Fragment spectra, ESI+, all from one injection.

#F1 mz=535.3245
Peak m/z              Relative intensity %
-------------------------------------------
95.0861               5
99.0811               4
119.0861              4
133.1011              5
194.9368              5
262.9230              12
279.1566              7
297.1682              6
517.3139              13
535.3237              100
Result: Neutral losses: H2O to 517.3139. Tentative composition C28H48NaO8+. Confidence 0.62. It comes off at 9.0 min.

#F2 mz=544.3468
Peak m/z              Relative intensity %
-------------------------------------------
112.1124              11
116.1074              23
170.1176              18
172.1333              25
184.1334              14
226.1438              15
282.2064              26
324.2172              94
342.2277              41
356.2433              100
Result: Tentative composition C28H50NO9+. A better scan would help confirm this. Confidence 0.81. It comes off at 8.9 min.

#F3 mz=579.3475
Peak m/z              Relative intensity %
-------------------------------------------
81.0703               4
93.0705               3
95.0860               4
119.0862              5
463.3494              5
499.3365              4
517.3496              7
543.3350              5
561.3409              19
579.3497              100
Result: Tentative composition C30H52NaO9+. A better scan would help confirm this. Confidence 0.67. It comes off at 9.1 min.

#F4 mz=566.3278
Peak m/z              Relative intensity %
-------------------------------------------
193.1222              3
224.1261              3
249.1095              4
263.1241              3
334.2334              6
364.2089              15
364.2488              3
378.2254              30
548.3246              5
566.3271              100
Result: No formula scored well. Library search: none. It comes off at 8.9 min.

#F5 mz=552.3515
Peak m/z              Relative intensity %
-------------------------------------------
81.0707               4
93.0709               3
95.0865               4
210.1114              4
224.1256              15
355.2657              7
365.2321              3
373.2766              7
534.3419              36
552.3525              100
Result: Neutral losses: H2O to 534.3419. Tentative composition C28H51NNaO8+. Another ion of the same compound would help confirm this. Confidence 0.85. It comes off at 8.6 min.

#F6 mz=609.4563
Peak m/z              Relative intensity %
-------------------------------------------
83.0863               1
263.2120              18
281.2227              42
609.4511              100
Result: Formula candidates: C33H61N4O6+ (80% of fragment height). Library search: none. It comes off at 8.5 min.

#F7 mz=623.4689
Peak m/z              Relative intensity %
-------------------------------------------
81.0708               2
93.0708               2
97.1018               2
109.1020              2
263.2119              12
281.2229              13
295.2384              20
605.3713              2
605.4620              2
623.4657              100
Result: Neutral losses: H2O to 605.4620. Small ions: 109.1020 C8H13+, 93.0708 C7H9+, 81.0708 C6H9+. No formula scored well. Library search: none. It comes off at 9.0 min.

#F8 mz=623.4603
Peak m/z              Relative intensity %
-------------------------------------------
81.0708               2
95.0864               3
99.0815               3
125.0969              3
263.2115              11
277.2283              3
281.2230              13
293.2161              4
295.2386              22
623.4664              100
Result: Small ions: 125.0969 C8H13O+, 99.0815 C6H11O+, 95.0864 C7H11+. Formula candidates: C42H59N2O2+ (89% of fragment height). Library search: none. It comes off at 9.0 min.

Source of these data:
Organism: Mus musculus
Instrument: Q Exactive
Study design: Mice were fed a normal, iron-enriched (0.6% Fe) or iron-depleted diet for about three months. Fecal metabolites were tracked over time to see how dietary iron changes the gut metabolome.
Preparation in this study: Fecal samples extracted with methanol-water (4:1) with sulfadimethoxine internal standard; reverse-phase C18 LC-MS on Q Exactive, positive electrospray.
Extract: methanol-water (4:1)
Health: healthy
Method: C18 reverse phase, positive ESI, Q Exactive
Material: feces
Study: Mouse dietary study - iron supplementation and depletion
